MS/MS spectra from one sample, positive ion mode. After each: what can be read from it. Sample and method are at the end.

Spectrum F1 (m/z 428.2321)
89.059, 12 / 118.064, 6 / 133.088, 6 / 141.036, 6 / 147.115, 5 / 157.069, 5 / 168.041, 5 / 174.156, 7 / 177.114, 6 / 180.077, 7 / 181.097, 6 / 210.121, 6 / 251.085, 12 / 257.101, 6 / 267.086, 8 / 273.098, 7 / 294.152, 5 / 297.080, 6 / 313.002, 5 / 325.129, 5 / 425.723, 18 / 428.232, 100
By mass alone: 118.064 C8H8N+, 89.059 C4H9O2+. It comes off at 3.1 min.

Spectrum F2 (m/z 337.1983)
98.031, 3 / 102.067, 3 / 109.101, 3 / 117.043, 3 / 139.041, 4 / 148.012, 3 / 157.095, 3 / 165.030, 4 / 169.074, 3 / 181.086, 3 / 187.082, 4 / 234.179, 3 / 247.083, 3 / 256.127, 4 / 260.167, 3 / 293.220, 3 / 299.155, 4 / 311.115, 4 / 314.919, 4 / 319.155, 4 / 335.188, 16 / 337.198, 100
By mass alone: 109.101 C8H13+. It comes off at 3.1 min.

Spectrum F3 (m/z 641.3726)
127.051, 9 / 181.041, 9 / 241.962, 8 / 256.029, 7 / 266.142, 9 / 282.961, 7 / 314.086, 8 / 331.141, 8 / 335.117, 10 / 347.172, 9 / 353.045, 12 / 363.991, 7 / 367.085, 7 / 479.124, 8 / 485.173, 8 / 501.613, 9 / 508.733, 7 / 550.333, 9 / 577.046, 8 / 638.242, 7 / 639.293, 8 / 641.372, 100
Best ion formula, uncertain: C28H58NaO14+. This ion alone may not settle the call. It comes off at 3.1 min.

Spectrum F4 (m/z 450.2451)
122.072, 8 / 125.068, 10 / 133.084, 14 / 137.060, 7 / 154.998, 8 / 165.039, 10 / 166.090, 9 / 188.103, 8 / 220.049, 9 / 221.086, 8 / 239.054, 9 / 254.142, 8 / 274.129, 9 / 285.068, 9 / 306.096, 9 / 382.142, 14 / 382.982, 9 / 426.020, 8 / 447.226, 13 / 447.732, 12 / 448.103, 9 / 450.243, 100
Best ion formula, uncertain: C22H37NNaO7+. This ion alone may not settle the call. It comes off at 3.2 min.

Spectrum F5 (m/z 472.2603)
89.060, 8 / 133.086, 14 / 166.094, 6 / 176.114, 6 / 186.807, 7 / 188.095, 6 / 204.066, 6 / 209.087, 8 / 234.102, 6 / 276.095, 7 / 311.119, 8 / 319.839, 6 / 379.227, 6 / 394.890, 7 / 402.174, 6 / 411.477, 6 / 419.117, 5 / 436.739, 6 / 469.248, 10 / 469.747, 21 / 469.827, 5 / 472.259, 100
By mass alone: 133.086 C6H13O3+, 89.060 C4H9O2+. It comes off at 3.2 min.

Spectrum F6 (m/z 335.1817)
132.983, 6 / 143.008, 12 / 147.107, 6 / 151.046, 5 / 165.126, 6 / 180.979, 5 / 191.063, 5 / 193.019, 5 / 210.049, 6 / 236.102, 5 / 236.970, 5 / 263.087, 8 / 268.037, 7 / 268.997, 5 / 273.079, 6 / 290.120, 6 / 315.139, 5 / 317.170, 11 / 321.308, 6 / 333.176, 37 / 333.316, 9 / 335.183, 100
Best ion formula, uncertain: C17H28NaO5+. This scan alone may not settle the call. It comes off at 3.2 min.

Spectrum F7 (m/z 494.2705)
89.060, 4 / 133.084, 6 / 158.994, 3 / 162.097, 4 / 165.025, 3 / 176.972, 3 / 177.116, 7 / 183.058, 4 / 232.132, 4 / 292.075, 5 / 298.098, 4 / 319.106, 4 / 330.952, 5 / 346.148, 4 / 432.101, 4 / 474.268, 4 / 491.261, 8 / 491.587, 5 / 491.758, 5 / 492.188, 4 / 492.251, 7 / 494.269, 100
Best ion formula, uncertain: C24H41NNaO8+. This ion alone may not settle the call. It comes off at 3.3 min.

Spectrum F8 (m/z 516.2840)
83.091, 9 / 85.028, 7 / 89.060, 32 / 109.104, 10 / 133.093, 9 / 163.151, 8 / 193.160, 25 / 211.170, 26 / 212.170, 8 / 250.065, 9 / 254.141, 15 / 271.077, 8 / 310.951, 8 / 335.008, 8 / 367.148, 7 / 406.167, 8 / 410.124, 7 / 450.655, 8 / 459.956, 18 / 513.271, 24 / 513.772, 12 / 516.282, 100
Best ion formula, uncertain: C22H46NO10S+. This scan alone may not settle the call. It comes off at 3.3 min.

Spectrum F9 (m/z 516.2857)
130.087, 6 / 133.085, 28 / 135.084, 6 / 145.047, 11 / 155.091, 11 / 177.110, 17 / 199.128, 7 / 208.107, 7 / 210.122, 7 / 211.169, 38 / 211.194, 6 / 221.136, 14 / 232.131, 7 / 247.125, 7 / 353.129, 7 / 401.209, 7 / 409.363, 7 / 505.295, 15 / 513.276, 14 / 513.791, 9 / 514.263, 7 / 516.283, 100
Best ion formula, uncertain: C22H46NO10S+. This scan alone may not settle the call. It comes off at 3.3 min.

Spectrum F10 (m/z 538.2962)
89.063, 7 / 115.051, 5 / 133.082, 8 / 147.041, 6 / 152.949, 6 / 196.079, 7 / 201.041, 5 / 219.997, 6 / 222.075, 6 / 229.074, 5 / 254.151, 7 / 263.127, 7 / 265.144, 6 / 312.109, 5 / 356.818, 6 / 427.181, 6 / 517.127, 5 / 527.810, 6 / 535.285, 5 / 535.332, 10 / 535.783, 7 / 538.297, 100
Best ion formula, uncertain: C26H45NNaO9+. This ion alone may not settle the call. It comes off at 3.3 min.

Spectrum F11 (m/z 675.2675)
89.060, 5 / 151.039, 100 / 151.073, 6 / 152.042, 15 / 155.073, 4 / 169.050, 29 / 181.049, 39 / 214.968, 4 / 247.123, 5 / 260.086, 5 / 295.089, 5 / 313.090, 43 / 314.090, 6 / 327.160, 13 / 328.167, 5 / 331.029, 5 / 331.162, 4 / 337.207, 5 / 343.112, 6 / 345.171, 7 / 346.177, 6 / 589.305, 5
Tentatively COc1cc(CC(CO)C(CO)Cc2ccc(OC3OC(COC(=O)c4ccc(O)c(OC)c4)C(O)C(O)C3O)c(OC)c2)ccc1O or a related isomer (C34H42O14, [M+H]+). Likely class: Lignan glycosides. It comes off at 3.4 min.
Chance of each structure for C34H42O14 [M+H]+: COc1cc(CC(CO)C(CO)Cc2ccc(OC3OC(COC(=O)c4ccc(O)c(OC)c4)C(O)C(O)C3O)c(OC)c2)ccc1O: 44%; other: 56%
Peak formulas, by exact mass: 345.171 C20H25O5+; 343.112 C26H15O+; 331.029 C12H11O11+; 327.160 C20H23O4+; 313.090 C14H17O8+; 181.049 C9H9O4+; 169.050 C8H9O4+; 151.039 C8H7O3+; 89.060 C4H9O2+

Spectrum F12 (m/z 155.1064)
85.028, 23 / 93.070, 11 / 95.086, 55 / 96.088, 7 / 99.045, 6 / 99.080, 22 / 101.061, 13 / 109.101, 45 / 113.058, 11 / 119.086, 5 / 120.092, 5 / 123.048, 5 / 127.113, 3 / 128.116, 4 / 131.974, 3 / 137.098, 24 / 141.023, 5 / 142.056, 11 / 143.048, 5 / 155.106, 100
Ion C9H15O2+, likely [M+H]+ of C9H14O2; structure open. This scan alone may not settle the call. It comes off at 3.4 min.
Peak formulas, by exact mass: 155.106 precursor; 109.101 C8H13+ (loss of CH2O2); 99.080 C6H11O+ (loss of C3H4O); 99.045 C5H7O2+ (loss of C4H8); 95.086 C7H11+ (loss of C2H4O2); 93.070 C7H9+ (loss of C2H6O2); 85.028 C4H5O2+ (loss of C5H10)

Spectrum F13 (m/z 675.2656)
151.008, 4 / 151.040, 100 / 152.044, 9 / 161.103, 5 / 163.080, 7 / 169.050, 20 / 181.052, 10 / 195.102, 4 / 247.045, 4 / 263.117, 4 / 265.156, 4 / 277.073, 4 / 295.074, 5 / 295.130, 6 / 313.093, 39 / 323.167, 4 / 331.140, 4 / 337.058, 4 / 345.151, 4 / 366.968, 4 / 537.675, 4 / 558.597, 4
Ion formula C34H43O14+; adduct and structure open. This scan alone may not settle the call. It comes off at 3.4 min.

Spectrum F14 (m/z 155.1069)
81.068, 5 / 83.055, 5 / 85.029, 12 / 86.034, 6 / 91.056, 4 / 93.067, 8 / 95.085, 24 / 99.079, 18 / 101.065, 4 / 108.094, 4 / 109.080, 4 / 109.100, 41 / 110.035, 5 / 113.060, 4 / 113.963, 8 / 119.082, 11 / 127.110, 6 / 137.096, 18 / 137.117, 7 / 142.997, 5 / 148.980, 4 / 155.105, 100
Losses from the precursor: H2O to 137.096, C3H6 to 113.060, CH2O2 to 109.100, C2H4O2 to 95.085. Ranked ion formulas (unconfirmed): C9H15O2+ 0.86. Under C9H15O2+: fragment formulas: 137.096 C9H13O+, 113.060 C6H9O2+, 109.100 C8H13+, 95.085 C7H11+. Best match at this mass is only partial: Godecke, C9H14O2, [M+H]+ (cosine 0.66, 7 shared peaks). It comes off at 3.4 min.

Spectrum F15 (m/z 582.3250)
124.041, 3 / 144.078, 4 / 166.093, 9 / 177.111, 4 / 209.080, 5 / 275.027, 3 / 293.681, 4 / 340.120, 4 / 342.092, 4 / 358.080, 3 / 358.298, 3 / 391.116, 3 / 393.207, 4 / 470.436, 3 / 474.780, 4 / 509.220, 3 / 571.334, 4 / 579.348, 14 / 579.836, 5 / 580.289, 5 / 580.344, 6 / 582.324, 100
Best ion formula, uncertain: C28H49NNaO10+. This ion alone may not settle the call. It comes off at 3.4 min.

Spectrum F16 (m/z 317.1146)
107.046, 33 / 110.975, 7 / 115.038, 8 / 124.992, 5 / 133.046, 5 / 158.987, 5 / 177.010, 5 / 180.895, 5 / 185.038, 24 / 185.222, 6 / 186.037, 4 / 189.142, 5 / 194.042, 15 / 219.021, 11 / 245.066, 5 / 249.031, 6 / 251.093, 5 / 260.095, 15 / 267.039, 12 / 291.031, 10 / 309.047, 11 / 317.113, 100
Ion formula C19H18NaO3+; adduct and structure open. This ion alone may not settle the call. It comes off at 3.4 min.

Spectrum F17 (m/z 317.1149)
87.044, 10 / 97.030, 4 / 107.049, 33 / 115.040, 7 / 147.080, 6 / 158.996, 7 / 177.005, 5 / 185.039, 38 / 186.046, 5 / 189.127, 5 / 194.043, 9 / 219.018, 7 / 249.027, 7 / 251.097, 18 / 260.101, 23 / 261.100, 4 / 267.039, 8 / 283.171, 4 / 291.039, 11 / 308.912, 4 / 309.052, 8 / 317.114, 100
Ion formula C19H18NaO3+; adduct and structure open. This ion alone may not settle the call. It comes off at 3.5 min.

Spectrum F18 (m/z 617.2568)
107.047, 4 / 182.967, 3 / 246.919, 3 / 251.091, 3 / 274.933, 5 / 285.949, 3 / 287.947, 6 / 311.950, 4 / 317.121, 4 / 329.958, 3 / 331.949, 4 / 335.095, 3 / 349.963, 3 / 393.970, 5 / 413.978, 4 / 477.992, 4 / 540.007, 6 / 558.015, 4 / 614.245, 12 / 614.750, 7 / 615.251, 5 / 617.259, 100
Best ion formula, uncertain: C30H42NaO12+. This scan alone may not settle the call. It comes off at 3.5 min.

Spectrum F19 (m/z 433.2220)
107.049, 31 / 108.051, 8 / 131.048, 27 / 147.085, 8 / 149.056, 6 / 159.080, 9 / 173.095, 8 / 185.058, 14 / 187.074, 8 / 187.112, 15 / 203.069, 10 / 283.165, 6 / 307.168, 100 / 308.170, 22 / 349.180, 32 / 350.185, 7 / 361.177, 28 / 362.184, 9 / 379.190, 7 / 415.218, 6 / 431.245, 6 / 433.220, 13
Ion C24H33O7+, likely [M+H]+ of C24H32O7; structure open. This scan alone may not settle the call. It comes off at 3.5 min.
Peak formulas, by exact mass: 433.220 precursor; 379.190 C24H27O4+ (loss of 3 H2O); 349.180 C23H25O3+ (loss of CH8O4); 307.168 C21H23O2+; 203.069 C12H11O3+; 187.112 C13H15O+; 187.074 C12H11O2+; 173.095 C12H13O+; 159.080 C11H11O+; 131.048 C9H7O+; 107.049 C7H7O+

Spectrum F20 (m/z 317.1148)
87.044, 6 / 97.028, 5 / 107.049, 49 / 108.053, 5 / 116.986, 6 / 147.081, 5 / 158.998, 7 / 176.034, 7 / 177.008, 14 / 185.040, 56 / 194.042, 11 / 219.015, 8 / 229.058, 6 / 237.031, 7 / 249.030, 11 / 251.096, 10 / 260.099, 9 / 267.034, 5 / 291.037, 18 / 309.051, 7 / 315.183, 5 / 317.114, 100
Probably not a sample metabolite as such: calcium adduct ion, CaC12H23NO6+. It comes off at 3.5 min.

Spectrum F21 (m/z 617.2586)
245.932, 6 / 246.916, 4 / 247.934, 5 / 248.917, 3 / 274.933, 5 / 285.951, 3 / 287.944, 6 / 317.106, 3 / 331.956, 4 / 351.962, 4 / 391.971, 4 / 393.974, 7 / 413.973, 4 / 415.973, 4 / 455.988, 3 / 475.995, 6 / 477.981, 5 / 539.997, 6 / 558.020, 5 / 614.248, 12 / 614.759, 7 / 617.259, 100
Best ion formula, uncertain: C30H42NaO12+. This scan alone may not settle the call. It comes off at 3.5 min.

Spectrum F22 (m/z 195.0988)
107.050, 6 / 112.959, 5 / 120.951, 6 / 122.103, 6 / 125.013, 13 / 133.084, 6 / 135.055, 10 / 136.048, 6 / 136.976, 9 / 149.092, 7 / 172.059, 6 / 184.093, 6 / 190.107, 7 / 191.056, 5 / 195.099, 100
Best ion formula, uncertain: C9H16NaO3+. This scan alone may not settle the call. It comes off at 3.5 min.
